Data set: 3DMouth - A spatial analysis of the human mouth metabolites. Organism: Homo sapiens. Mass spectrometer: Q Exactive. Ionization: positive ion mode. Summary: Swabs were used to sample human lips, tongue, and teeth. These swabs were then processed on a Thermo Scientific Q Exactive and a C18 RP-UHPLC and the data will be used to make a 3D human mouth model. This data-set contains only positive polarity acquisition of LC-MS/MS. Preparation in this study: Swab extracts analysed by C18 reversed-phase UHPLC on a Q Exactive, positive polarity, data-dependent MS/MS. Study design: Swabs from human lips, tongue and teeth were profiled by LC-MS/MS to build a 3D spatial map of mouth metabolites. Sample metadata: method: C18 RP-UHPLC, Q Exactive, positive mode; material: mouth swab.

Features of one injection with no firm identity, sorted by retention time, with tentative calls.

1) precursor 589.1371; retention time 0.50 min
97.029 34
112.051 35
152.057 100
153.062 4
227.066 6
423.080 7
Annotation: Assigned ions: 112.051 C4H6N3O+, 97.029 C5H5O2+. [M+H]+ of C19H25N8O12P; a weak lead is Nc1ccn(C2OC(COP(=O)(O)OC3C(CO)OC(n4cnc5c(=O)[nH]c(N)nc54)C3O)C(O)C2O)c(=O)n1 or something close to it. Likely class: Pyrimidine nucleotides.
Ranked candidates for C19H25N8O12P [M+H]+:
  16% Nc1ccn(C2OC(COP(=O)(O)OC3C(CO)OC(n4cnc5c(=O)[nH]c(N)nc54)C3O)C(O)C2O)c(=O)n1
  6% Nc1ccn(C2OC(CO)C(OP(=O)(O)OCC3OC(n4cnc5c(=O)[nH]c(N)nc54)C(O)C3O)C2O)c(=O)n1
  3% N=c1ccn(C2OC(CO)C(O)C2OP(=O)(O)OCC2OC(n3cnc4c(O)nc(=N)[nH]c43)C(O)C2O)c(O)n1
  75% other

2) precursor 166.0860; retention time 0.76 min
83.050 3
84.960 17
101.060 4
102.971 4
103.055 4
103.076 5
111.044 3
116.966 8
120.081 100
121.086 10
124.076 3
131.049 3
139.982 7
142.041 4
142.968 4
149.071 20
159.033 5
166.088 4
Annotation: Assigned ions: 120.081 C8H10N+, 101.060 C5H9O2+. [M+H]+ of C9H11NO2, probably Phenylalanine, NC(Cc1ccccc1)C(=O)O. Likely class: Carboxylic acids and derivatives.
Ranked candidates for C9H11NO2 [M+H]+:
  87% Phenylalanine, NC(Cc1ccccc1)C(=O)O
  13% other

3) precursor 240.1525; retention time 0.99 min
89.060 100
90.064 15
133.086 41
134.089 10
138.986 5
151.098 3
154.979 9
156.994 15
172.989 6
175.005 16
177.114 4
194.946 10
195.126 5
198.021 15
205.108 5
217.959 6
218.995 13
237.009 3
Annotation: [M+H]+ of C10H22O6, probably pentaethylene glycol, OCCOCCOCCOCCOCCO. Likely class: Organooxygen compounds. What was isolated is the M+1 isotope of that ion.

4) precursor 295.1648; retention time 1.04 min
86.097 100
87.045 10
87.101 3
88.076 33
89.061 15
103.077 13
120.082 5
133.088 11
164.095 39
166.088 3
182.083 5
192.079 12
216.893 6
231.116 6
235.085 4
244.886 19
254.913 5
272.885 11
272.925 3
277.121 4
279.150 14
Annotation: Assigned ions: 103.077 C5H11O2+, 88.076 C4H10NO+, 86.097 C5H12N+. [M+H]+ of C15H22N2O4; a weak lead is Ile-Tyr, CCC(C)C(N)C(=O)NC(Cc1ccc(O)cc1)C(=O)O or something close to it.
Ranked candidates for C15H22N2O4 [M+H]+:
  14% Ile-Tyr, CCC(C)C(N)C(=O)NC(Cc1ccc(O)cc1)C(=O)O
  6% H-Leu-Tyr-OH, CC(C)CC(N)C(=O)NC(Cc1ccc(O)cc1)C(=O)O
  80% other

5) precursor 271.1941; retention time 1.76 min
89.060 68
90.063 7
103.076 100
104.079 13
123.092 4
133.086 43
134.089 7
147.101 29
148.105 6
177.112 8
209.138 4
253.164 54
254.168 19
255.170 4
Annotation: [M+NH4]+ of C11H24O6, probably 2,5,8,11,14-Pentaoxahexadecan-16-ol, COCCOCCOCCOCCOCCO. What was isolated is the M+1 isotope of that ion.

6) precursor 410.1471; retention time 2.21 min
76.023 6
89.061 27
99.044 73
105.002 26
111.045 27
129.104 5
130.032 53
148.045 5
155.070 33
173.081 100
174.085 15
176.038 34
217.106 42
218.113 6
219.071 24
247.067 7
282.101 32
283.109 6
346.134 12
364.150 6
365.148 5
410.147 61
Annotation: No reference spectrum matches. No confident formula. Precursor loses CH2O2 + H2O to 346.134. Low-mass fragments fit 129.104 C6H13N2O+, 111.045 C6H7O2+, 89.061 C4H9O2+. Often a marker: 89.061 (polyethylene glycol unit); isomers are possible.

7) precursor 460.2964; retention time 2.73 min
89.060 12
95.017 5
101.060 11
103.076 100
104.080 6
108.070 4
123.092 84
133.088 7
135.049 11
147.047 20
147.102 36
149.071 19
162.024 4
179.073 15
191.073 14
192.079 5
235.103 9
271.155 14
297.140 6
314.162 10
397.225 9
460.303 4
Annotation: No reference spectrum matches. No confident formula. Low-mass fragments fit 123.092 C7H11N2+, 89.060 C4H9O2+.

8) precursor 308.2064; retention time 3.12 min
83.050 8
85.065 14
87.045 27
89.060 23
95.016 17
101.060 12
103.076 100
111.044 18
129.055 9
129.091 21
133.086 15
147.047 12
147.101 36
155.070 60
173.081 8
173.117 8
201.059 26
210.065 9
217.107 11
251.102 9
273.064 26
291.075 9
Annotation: Likely formula C14H26O6 ([M+NH4]+, ion C14H30NO6+).
Ranked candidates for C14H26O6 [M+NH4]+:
  10% bis(2-ethoxyethyl) hexanedioate, CCOCCOC(=O)CCCCC(=O)OCCOCC
  7% 1-O-butyl 6-O-[2-(2-hydroxyethoxy)ethyl] hexanedioate, CCCCOC(=O)CCCCC(=O)OCCOCCO
  4% 6-[2-(2-butoxyethoxy)ethoxy]-6-oxohexanoic acid, CCCCOCCOCCOC(=O)CCCCC(=O)O
  79% other

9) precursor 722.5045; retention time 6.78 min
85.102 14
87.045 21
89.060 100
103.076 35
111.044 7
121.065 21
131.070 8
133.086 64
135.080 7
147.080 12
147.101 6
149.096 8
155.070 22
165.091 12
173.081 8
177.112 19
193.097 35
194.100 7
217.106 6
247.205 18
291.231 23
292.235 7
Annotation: Peaks explained: 291.231 C19H31O2+, 177.112 C8H17O4+, 121.065 C8H9O+, 103.076 C5H11O2+, 89.060 C4H9O2+, 87.045 C4H7O2+. Likely formula C37H68O12 ([M+NH4]+, ion C37H72NO12+). Likely class: Phenol ethers.
Ranked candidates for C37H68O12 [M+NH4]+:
  48% CCCCCCCCCc1ccc(OCCOCCOCCOCCOCCOCCOCCOCCOCCOCCOCCO)cc1
  4% CCCCCCC(C)(C)c1ccc(OCCOCCOCCOCCOCCOCCOCCOCCOCCOCCOCCO)cc1
  48% other

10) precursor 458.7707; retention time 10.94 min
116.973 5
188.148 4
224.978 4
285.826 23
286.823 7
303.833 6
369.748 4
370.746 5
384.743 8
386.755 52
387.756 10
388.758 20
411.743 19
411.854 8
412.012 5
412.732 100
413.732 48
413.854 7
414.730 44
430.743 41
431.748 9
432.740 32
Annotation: Reads as inorganic or metal-containing ion.
